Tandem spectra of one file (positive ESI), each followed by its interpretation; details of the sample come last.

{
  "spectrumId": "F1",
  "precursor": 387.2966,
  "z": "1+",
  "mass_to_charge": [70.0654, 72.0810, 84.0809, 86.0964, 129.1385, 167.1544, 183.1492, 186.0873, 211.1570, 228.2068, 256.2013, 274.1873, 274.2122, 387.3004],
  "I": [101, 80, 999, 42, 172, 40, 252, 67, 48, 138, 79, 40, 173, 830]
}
Fragments with one fitting formula: 129.1385 C7H17N2+, 84.0809 C5H10N+, 72.0810 C4H10N+, 70.0654 C4H8N+. Ranked ion formulas (unconfirmed): C19H39N4O4+, score 0.46. Retention 45 s.

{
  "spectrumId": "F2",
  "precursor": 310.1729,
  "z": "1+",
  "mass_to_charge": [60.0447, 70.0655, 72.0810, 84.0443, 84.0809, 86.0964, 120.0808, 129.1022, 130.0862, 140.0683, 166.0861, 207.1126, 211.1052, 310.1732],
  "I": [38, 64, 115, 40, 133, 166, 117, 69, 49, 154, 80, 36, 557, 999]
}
Likely formula C13H25N3O4 ([M+Na]+, ion C13H25N3NaO4+). Retention 45 s.
Peaks:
  60.0447: C2H6NO+
  70.0655: C4H8N+
  72.0810: C4H10N+
  84.0443: C4H6NO+
  84.0809: C5H10N+
  86.0964: C5H12N+
  120.0808: C8H10N+
  129.1022: C6H13N2O+
  130.0862: C6H12NO2+
  140.0683: C5H11NNaO2+
  166.0861: C9H12NO2+
  207.1126: C11H15N2O2+
  211.1052: C8H16N2NaO3+
  310.1732: C13H25N3NaO4+ (precursor)

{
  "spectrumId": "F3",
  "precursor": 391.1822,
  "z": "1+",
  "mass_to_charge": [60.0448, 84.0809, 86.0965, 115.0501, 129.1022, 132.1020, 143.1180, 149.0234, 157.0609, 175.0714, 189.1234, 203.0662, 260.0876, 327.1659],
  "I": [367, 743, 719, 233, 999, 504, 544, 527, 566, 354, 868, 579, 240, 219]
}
Best ion formula, uncertain: C15H27N4O8+. Retention 47 s.
Peaks:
  60.0448: C2H6NO+
  84.0809: C5H10N+
  86.0965: C5H12N+
  115.0501: C4H7N2O2+
  129.1022: C6H13N2O+
  132.1020: C6H14NO2+
  143.1180: C7H15N2O+
  149.0234: C8H5O3+
  157.0609: C6H9N2O3+
  175.0714: C6H11N2O4+
  189.1234: C8H17N2O3+
  203.0662: C7H11N2O5+
  260.0876: C9H14N3O6+
  327.1659: C14H23N4O5+
Possible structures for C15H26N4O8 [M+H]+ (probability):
  CCC(C)C(NC(=O)CNC(=O)C(CC(=O)O)NC(=O)C(N)CO)C(=O)O (in silico) 5%
  CC(C)CC(NC(=O)CNC(=O)C(CC(=O)O)NC(=O)C(N)CO)C(=O)O (in silico) 3%
  CCC(C)C(N)C(=O)NCC(=O)NC(CC(=O)O)C(=O)NC(CO)C(=O)O (in silico) 3%
  other 89%

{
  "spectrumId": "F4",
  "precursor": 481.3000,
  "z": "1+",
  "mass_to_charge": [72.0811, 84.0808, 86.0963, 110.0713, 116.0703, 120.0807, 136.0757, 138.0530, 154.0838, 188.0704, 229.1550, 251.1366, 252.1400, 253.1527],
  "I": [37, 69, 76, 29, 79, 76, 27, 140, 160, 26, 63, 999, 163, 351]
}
Fragments with one fitting formula: 120.0807 C8H10N+, 116.0703 C5H10NO2+, 86.0963 C5H12N+, 84.0808 C5H10N+. Retention 48 s.

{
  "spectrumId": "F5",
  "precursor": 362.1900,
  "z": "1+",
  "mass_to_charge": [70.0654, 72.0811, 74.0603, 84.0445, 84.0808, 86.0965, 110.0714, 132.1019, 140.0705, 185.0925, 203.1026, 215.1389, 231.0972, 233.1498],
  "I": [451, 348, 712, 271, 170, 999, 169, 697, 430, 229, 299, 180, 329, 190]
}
Tentatively Thr-Glu-Ile, CCC(C)C(NC(=O)C(CCC(=O)O)NC(=O)C(N)C(C)O)C(=O)O or a related isomer (C15H27N3O7, [M+H]+). Retention 49 s.
Peaks:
  70.0654: C4H8N+
  72.0811: C4H10N+
  74.0603: C3H8NO+
  84.0445: C4H6NO+
  84.0808: C5H10N+
  86.0965: C5H12N+
  110.0714: C5H8N3+
  132.1019: C6H14NO2+
  140.0705: C7H10NO2+
  185.0925: C8H13N2O3+
  203.1026: C8H15N2O4+
  215.1389: C10H19N2O3+
  231.0972: C9H15N2O5+
  233.1498: C10H21N2O4+
Possible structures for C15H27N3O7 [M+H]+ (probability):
  Thr-Glu-Leu, CC(C)CC(NC(=O)C(CCC(=O)O)NC(=O)C(N)C(C)O)C(=O)O 25%
  Thr-Glu-Ile, CCC(C)C(NC(=O)C(CCC(=O)O)NC(=O)C(N)C(C)O)C(=O)O 9%
  other 66%

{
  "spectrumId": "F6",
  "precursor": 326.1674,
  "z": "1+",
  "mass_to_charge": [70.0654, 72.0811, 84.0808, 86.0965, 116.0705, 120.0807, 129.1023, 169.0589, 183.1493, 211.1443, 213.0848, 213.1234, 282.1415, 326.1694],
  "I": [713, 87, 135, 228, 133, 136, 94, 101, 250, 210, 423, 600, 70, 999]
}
Likely formula C13H25N3O5 ([M+Na]+, ion C13H25N3NaO5+). Retention 50 s.
Peaks:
  70.0654: C4H8N+
  72.0811: C4H10N+
  84.0808: C5H10N+
  86.0965: C5H12N+
  116.0705: C5H10NO2+
  120.0807: C8H10N+
  129.1023: C6H13N2O+
  169.0589: C5H10N2NaO3+
  183.1493: C10H19N2O+
  211.1443: C11H19N2O2+
  213.0848: C7H14N2NaO4+
  213.1234: C10H17N2O3+
  282.1415: C11H21N3NaO4+
  326.1694: C13H25N3NaO5+ (precursor)

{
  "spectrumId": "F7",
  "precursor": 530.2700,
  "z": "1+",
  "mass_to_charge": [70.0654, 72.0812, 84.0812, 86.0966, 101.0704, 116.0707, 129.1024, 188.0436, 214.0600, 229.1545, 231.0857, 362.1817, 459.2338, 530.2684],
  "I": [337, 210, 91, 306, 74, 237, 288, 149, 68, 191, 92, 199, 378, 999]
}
Likely formula C23H37N7O6 ([M+Na]+, ion C23H37N7NaO6+). Another ion of the same compound would help confirm this. Retention 51 s.
Peaks:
  70.0654: C4H8N+
  72.0812: C4H10N+
  84.0812: C5H10N+
  86.0966: C5H12N+
  101.0704: C4H9N2O+
  116.0707: C5H10NO2+
  129.1024: C6H13N2O+
  188.0436: C7H7N3NaO2+
  229.1545: C11H21N2O3+
  362.1817: C17H24N5O4+
  530.2684: C23H37N7NaO6+ (precursor)

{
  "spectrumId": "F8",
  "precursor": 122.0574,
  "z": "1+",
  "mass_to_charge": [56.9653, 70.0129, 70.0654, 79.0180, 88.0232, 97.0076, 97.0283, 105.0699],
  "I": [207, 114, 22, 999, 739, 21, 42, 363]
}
No annotation. Retention 51 s.

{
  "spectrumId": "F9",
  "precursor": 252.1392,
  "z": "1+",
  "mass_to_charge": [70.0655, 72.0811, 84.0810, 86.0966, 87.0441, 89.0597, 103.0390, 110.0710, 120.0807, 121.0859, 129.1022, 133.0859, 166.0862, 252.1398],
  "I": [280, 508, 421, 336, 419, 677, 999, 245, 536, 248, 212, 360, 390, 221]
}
Fragments with one fitting formula: 133.0859 C6H13O3+, 129.1022 C6H13N2O+, 120.0807 C8H10N+, 103.0390 C4H7O3+, 89.0597 C4H9O2+, 87.0441 C4H7O2+, 86.0966 C5H12N+, 84.0810 C5H10N+, 72.0811 C4H10N+, 70.0655 C4H8N+. Retention 52 s.

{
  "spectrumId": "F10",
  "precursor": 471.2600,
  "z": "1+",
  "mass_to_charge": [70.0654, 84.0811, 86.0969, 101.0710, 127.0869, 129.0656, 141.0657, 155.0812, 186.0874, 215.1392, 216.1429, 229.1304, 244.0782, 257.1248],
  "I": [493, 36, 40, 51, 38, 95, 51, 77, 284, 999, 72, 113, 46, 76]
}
Fragments with one fitting formula: 141.0657 C6H9N2O2+, 129.0656 C5H9N2O2+, 101.0710 C4H9N2O+, 70.0654 C4H8N+. Ranked ion formulas (unconfirmed): C25H35N4O5+, score 0.12. Retention 52 s.

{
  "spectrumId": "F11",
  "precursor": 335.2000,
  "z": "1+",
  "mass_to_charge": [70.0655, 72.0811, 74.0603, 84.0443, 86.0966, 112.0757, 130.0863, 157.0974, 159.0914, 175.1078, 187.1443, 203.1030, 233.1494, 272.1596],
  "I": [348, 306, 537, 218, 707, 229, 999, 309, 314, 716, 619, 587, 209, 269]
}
Fragments with one fitting formula: 159.0914 C10H11N2+, 157.0974 C7H13N2O2+, 130.0863 C6H12NO2+, 112.0757 C6H10NO+, 86.0966 C5H12N+, 84.0443 C4H6NO+, 74.0603 C3H8NO+, 72.0811 C4H10N+, 70.0655 C4H8N+. Ranked ion formulas (unconfirmed): C15H31N2O4S+, score 0.36. Retention 53 s.

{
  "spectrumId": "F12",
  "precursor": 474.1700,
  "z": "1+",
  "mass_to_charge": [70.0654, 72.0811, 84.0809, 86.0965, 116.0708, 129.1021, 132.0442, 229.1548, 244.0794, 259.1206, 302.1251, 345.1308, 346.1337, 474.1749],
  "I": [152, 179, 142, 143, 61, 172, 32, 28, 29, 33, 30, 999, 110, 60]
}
Tentatively Folinic acid, Nc1nc(=O)c2c([nH]1)NCC(CNc1ccc(C(=O)NC(CCC(=O)O)C(=O)O)cc1)N2C=O (C20H23N7O7, [M+H]+). Retention 53 s.
Peaks:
  70.0654: C4H8N+
  72.0811: C4H10N+
  84.0809: C5H10N+
  86.0965: C5H12N+
  116.0708: C5H10NO2+
  129.1021: C6H13N2O+
  345.1308: C15H17N6O4+
  474.1749: C20H24N7O7+ (precursor)
Possible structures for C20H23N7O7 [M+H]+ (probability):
  Folinic acid, Nc1nc(=O)c2c([nH]1)NCC(CNc1ccc(C(=O)NC(CCC(=O)O)C(=O)O)cc1)N2C=O 51%
  10-Formyltetrahydrofolate, Nc1nc2c(c(=O)[nH]1)NC(CN(C=O)c1ccc(C(=O)NC(CCC(=O)O)C(=O)O)cc1)CN2 12%
  Nc1nc(O)c2c(n1)NC(CNc1ccc(C(=O)NC(CCC(=O)O)C(=O)O)cc1)CN2C=O 7%
  CN1C(=O)c2nc(N)nc(=O)n2CC1CNc1ccc(C(=O)NC(CCC(=O)O)C(=O)O)cc1 5%
  Nc1nc2c(c(=O)[nH]1)NC(CNc1ccc(C(=O)NC(CCC(=O)O)C(=O)O)cc1)CN2C=O 5%
  other 20%

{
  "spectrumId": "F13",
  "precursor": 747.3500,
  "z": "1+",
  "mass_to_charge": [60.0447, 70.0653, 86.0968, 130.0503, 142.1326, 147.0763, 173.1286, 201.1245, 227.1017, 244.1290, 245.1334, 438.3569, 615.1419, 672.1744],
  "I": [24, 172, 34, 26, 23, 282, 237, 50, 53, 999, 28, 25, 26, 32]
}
Fragments with one fitting formula: 173.1286 C8H17N2O2+, 147.0763 C5H11N2O3+, 70.0653 C4H8N+. Ranked ion formulas (unconfirmed): C29H55N4O18+, score 0.10. Retention 54 s.

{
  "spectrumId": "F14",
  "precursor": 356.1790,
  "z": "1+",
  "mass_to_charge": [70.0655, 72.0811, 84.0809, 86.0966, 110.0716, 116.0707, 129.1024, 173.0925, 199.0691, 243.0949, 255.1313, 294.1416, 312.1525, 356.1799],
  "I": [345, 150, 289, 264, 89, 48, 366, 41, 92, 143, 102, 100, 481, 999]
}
Likely formula C14H27N3O6 ([M+Na]+, ion C14H27N3NaO6+). Retention 54 s.
Peaks:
  70.0655: C4H8N+
  72.0811: C4H10N+
  84.0809: C5H10N+
  86.0966: C5H12N+
  110.0716: C5H8N3+
  116.0707: C5H10NO2+
  129.1024: C6H13N2O+
  173.0925: C7H13N2O3+
  199.0691: C6H12N2NaO4+
  243.0949: C8H16N2NaO5+
  255.1313: C10H20N2NaO4+
  294.1416: C12H21N3NaO4+
  312.1525: C12H23N3NaO5+
  356.1799: C14H27N3NaO6+ (precursor)

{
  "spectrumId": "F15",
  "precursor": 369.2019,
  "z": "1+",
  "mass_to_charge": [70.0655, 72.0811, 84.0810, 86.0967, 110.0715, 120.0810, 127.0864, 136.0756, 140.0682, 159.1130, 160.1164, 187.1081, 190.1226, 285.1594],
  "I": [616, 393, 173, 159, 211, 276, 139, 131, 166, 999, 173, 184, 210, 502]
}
Ranked ion formulas (unconfirmed): C18H29N2O6+, score 0.87. The first would be C18H28N2O6 as [M+H]+. Under C18H29N2O6+: fragment formulas: 285.1594 C17H21N2O2+, 190.1226 C12H16NO+, 187.1081 C8H15N2O3+, 159.1130 C7H15N2O2+, 136.0756 C8H10NO+, 127.0864 C6H11N2O+, 120.0810 C8H10N+, 86.0967 C5H12N+, 84.0810 C5H10N+, 72.0811 C4H10N+, 70.0655 C4H8N+. Retention 55 s.

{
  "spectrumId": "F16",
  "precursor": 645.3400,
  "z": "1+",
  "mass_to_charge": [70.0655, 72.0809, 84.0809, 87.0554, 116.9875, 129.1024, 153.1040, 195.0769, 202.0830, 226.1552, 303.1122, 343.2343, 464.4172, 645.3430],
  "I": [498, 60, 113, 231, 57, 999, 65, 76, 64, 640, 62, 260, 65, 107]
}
Fragments with one fitting formula: 129.1024 C6H13N2O+, 87.0554 C3H7N2O+, 84.0809 C5H10N+, 72.0809 C4H10N+, 70.0655 C4H8N+. Retention 56 s.

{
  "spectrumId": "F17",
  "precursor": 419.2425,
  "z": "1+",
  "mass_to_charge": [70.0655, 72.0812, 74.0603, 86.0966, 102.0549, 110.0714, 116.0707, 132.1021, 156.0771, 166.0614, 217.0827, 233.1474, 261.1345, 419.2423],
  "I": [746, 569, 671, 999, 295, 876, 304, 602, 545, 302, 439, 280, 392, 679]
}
Fragments with one fitting formula: 132.1021 C6H14NO2+, 116.0707 C5H10NO2+, 110.0714 C5H8N3+, 102.0549 C4H8NO2+, 86.0966 C5H12N+, 74.0603 C3H8NO+, 72.0812 C4H10N+, 70.0655 C4H8N+. Retention 58 s.

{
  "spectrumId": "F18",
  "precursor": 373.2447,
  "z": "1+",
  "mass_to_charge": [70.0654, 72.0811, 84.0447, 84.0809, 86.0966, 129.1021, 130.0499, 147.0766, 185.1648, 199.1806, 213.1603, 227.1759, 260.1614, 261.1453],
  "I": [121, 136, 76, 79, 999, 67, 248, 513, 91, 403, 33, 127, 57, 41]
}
Tentatively Ile-Ile-Gln, CCC(C)C(N)C(=O)NC(C(=O)NC(CCC(N)=O)C(=O)O)C(C)CC or a related isomer (C17H32N4O5, [M+H]+). Retention 61 s.
Peaks:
  70.0654: C4H8N+
  72.0811: C4H10N+
  84.0447: C4H6NO+
  84.0809: C5H10N+
  86.0966: C5H12N+
  129.1021: C6H13N2O+
  130.0499: C5H8NO3+
  147.0766: C5H11N2O3+
  185.1648: C10H21N2O+
  199.1806: C11H23N2O+
  227.1759: C12H23N2O2+
  260.1614: C11H22N3O4+
  261.1453: C11H21N2O5+
Possible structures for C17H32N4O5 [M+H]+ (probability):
  Ile-Ile-Gln, CCC(C)C(N)C(=O)NC(C(=O)NC(CCC(N)=O)C(=O)O)C(C)CC 12%
  Ile-Leu-Gln, CCC(C)C(N)C(=O)NC(CC(C)C)C(=O)NC(CCC(N)=O)C(=O)O 4%
  Leu-Leu-Gln, CC(C)CC(N)C(=O)NC(CC(C)C)C(=O)NC(CCC(N)=O)C(=O)O 3%
  other 81%

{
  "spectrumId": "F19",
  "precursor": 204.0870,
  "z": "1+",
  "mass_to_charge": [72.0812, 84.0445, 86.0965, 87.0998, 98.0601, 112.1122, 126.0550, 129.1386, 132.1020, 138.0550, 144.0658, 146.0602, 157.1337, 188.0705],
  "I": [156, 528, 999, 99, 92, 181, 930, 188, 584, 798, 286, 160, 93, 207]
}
Tentatively N-acetylglucosamine, CC(=O)NC1C(O)OC(CO)C(O)C1O or a related isomer (C8H15NO6, [M+H-H2O]+). Retention 61 s.
Peaks:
  72.0812: C4H10N+
  84.0445: C4H6NO+
  86.0965: C5H12N+
  98.0601: C5H8NO+
  126.0550: C6H8NO2+
  132.1020: C6H14NO2+
  138.0550: C7H8NO2+
  144.0658: C6H10NO3+
Possible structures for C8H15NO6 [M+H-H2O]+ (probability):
  N-acetylglucosamine, CC(=O)NC1C(O)OC(CO)C(O)C1O 14%
  N-Acetyl-D-Mannosamine, CC(=O)NC(C=O)C(O)C(O)C(O)CO 6%
  CC(=O)NC1C(O)C(O)OC(CO)C1O 4%
  other 76%

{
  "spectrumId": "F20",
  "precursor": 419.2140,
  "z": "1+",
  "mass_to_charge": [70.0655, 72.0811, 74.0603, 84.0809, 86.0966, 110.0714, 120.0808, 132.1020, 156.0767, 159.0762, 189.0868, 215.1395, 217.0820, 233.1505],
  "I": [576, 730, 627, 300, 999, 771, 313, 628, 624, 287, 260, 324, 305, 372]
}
Likely formula C17H30N4O8 ([M+H]+, ion C17H31N4O8+). Retention 61 s.
Peaks:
  70.0655: C4H8N+
  72.0811: C4H10N+
  74.0603: C3H8NO+
  84.0809: C5H10N+
  86.0966: C5H12N+
  110.0714: C5H8N3+
  120.0808: C8H10N+
  132.1020: C6H14NO2+
  156.0767: C6H10N3O2+
  159.0762: C6H11N2O3+
  189.0868: C7H13N2O4+
  215.1395: C10H19N2O3+
  217.0820: C8H13N2O5+
  233.1505: C10H21N2O4+

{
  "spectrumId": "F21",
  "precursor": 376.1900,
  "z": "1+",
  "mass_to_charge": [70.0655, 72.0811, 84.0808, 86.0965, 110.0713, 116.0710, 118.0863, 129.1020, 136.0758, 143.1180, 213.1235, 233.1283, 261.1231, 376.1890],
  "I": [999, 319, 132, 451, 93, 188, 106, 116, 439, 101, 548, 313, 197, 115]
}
Fragments with one fitting formula: 143.1180 C7H15N2O+, 136.0758 C8H10NO+, 118.0863 C5H12NO2+, 116.0710 C5H10NO2+, 110.0713 C5H8N3+, 86.0965 C5H12N+, 84.0808 C5H10N+, 72.0811 C4H10N+, 70.0655 C4H8N+. Ranked ion formulas (unconfirmed): C16H30N3O5S+, score 0.46. Retention 61 s.

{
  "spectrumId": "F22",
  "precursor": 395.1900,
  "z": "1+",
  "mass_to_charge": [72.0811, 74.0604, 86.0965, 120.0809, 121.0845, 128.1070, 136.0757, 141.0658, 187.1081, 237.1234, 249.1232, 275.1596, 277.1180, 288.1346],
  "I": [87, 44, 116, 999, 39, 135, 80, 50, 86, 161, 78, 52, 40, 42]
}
Fragments with one fitting formula: 141.0658 C6H9N2O2+, 136.0757 C8H10NO+, 128.1070 C7H14NO+, 120.0809 C8H10N+, 86.0965 C5H12N+, 72.0811 C4H10N+. Retention 62 s.

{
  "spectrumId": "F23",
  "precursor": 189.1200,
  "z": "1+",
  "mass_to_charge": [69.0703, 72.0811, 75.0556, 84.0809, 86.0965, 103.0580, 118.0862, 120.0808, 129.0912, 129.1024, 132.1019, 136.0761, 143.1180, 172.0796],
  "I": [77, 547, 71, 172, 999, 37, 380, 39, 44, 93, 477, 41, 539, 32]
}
Not annotated. Retention 63 s.

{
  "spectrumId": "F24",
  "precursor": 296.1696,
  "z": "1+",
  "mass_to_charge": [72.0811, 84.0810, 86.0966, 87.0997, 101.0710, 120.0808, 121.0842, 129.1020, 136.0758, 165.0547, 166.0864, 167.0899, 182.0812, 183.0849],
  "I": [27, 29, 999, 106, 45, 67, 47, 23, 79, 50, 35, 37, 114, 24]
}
Fragments with one fitting formula: 136.0758 C8H10NO+, 120.0808 C8H10N+, 86.0966 C5H12N+. Ranked ion formulas (unconfirmed): C12H26NO7+, score 0.36. Retention 63 s.

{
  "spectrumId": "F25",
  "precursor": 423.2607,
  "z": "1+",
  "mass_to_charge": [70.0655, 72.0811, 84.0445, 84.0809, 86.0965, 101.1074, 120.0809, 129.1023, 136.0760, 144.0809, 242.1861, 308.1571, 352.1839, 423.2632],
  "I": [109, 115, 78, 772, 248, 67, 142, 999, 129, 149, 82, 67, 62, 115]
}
Tentatively Lys-Leu-Tyr, CC(C)CC(NC(=O)C(N)CCCCN)C(=O)NC(Cc1ccc(O)cc1)C(=O)O or a related isomer (C21H34N4O5, [M+H]+). Retention 66 s.
Peaks:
  70.0655: C4H8N+
  72.0811: C4H10N+
  84.0445: C4H6NO+
  84.0809: C5H10N+
  86.0965: C5H12N+
  101.1074: C5H13N2+
  120.0809: C8H10N+
  129.1023: C6H13N2O+
  136.0760: C8H10NO+
  144.0809: C10H10N+
  242.1861: C12H24N3O2+
  423.2632: C21H35N4O5+ (precursor)
Possible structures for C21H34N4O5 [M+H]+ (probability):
  Lys-Leu-Tyr, CC(C)CC(NC(=O)C(N)CCCCN)C(=O)NC(Cc1ccc(O)cc1)C(=O)O 24%
  Lys-Ile-Tyr, CCC(C)C(NC(=O)C(N)CCCCN)C(=O)NC(Cc1ccc(O)cc1)C(=O)O 13%
  Leu-Lys-Tyr, CC(C)CC(N)C(=O)NC(CCCCN)C(=O)NC(Cc1ccc(O)cc1)C(=O)O 11%
  other 52%

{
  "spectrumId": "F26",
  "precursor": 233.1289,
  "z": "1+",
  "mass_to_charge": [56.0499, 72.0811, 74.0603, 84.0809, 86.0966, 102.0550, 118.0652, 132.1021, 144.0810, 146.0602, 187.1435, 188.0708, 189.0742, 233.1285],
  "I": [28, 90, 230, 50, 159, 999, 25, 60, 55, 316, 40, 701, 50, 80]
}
[M+H]+ of C13H16N2O2, probably 2-(dimethylamino)-3-(1H-indol-3-yl)propanoic acid, CN(C)C(Cc1c[nH]c2ccccc12)C(=O)O. Retention 67 s.
Peaks:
  72.0811: C4H10N+
  74.0603: C3H8NO+
  84.0809: C5H10N+
  86.0966: C5H12N+
  102.0550: C4H8NO2+
  144.0810: C10H10N+
  146.0602: C9H8NO+
  188.0708: C11H10NO2+
  233.1285: C13H17N2O2+ (precursor)
Possible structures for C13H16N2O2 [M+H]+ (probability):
  2-(dimethylamino)-3-(1H-indol-3-yl)propanoic acid, CN(C)C(Cc1c[nH]c2ccccc12)C(=O)O 76%
  other 24%

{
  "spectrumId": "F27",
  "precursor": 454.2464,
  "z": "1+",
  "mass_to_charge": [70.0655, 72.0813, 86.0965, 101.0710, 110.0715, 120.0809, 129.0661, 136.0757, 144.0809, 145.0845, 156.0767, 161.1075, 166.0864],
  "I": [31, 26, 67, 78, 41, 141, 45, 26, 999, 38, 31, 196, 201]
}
Fragments with one fitting formula: 161.1075 C10H13N2+, 144.0809 C10H10N+, 120.0809 C8H10N+, 101.0710 C4H9N2O+, 86.0965 C5H12N+. Retention 68 s.

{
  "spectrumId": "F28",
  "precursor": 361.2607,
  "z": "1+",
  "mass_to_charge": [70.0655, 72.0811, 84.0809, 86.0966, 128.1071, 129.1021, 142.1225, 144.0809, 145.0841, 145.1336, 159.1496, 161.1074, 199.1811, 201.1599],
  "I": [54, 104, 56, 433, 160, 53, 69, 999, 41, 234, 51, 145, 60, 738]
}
Fragments with one fitting formula: 161.1074 C10H13N2+, 159.1496 C8H19N2O+, 145.1336 C7H17N2O+, 144.0809 C10H10N+, 142.1225 C8H16NO+, 129.1021 C6H13N2O+, 128.1071 C7H14NO+, 86.0966 C5H12N+, 84.0809 C5H10N+, 72.0811 C4H10N+, 70.0655 C4H8N+. Retention 69 s.

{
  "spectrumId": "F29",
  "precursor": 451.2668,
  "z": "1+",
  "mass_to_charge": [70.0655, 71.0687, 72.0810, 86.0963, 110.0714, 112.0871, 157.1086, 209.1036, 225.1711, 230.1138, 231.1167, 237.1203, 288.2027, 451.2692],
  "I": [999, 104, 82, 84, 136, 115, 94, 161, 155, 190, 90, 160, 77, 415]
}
Best ion formula, uncertain: C21H35N6O5+. Retention 74 s.
Peaks:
  70.0655: C4H8N+
  72.0810: C4H10N+
  86.0963: C5H12N+
  110.0714: C5H8N3+
  112.0871: C5H10N3+
  157.1086: C6H13N4O+
  209.1036: C9H13N4O2+
  225.1711: C11H21N4O+
  230.1138: C9H16N3O4+
  237.1203: C7H17N4O5+
  288.2027: C12H26N5O3+
  451.2692: C21H35N6O5+ (precursor)
Possible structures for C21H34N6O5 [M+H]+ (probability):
  Arg-Leu-Tyr, CC(C)CC(NC(=O)C(N)CCCN=C(N)N)C(=O)NC(Cc1ccc(O)cc1)C(=O)O 15%
  arginyl-isoleucyl-tyrosine, CCC(C)C(NC(=O)C(N)CCCNC(=N)N)C(=O)NC(Cc1ccc(O)cc1)C(=O)O 9%
  other 76%

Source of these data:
Organism: Homo sapiens
Acquired on: Q Exactive
Preparation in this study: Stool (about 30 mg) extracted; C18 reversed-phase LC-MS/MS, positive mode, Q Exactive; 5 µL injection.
Clinical group: inflammatory bowel disease
Method: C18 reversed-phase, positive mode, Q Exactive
Material: feces
Dataset: SEED - Hyperbaric
